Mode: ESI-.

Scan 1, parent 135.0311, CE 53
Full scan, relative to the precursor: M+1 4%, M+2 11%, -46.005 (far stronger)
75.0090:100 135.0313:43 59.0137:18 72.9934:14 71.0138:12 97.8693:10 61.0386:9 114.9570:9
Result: Not annotated. RT 12.9 min.

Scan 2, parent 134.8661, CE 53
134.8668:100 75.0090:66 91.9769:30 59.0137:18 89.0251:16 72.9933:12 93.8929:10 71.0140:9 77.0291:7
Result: No annotation. The spectrum may be mixed. RT 12.9 min.

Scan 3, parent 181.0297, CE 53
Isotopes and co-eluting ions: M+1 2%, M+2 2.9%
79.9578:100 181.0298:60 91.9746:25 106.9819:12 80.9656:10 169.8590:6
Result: Tentatively NC(=O)CNCCS(=O)(=O)O or a related isomer (C4H10N2O4S, [M-H]-). Estimated probability 0.60. RT 12.9 min.
Possible structures for C4H10N2O4S [M-H]- (probability): 0.40 NC(=O)CNCCS(=O)(=O)O; 0.04 2-[(2-aminoacetyl)amino]ethanesulfonic acid, NCC(=O)NCCS(=O)(=O)O; 0.56 other
Assigned peaks: 80.9656 HO3S- (loss of C4H8N2O); 106.9819 C2H3O3S- (loss of C2H6N2O); 181.0298 precursor

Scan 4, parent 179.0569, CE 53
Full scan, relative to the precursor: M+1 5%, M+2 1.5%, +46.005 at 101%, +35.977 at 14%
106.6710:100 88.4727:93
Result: Tentative composition C7H7N4O2-. A better scan would help confirm this. Much of the strong signal is not assigned to this ion. RT 13.0 min.

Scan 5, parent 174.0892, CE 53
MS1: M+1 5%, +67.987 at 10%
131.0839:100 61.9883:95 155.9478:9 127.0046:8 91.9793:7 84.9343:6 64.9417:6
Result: Losses from the precursor: HNCO to 131.0839. RT 13.0 min.

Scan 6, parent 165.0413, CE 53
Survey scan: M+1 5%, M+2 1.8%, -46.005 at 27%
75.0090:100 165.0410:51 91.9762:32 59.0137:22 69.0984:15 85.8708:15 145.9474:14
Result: Tentative composition C5H9O6-. Estimated probability 0.81. RT 13.0 min.
Assigned peaks: 59.0137 C2H3O2- (loss of C3H6O4); 75.0090 C2H3O3- (loss of C3H6O3); 165.0410 precursor

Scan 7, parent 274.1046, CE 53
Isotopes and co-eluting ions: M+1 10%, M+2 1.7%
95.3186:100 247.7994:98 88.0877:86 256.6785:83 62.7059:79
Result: Ion formula C10H16N3O6-; adduct and structure open. A better scan would help confirm this. Much of the strong signal is not assigned to this ion. RT 13.0 min.

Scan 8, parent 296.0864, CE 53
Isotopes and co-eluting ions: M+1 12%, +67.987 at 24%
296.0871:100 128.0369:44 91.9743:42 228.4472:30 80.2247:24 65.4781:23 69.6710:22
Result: Tentative composition C10H15N3NaO6-. Another ion of the same compound would help confirm this. RT 13.0 min.

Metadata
Organism: Rattus norvegicus
MS platform: Thermo Q Exactive Orbitrap
Treatment: fluoxetine
Material: serum
Dose: 15 mg/kg/day
Health: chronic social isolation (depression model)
Time: 3 weeks treatment
Run details: group: Chronic social isolation
Data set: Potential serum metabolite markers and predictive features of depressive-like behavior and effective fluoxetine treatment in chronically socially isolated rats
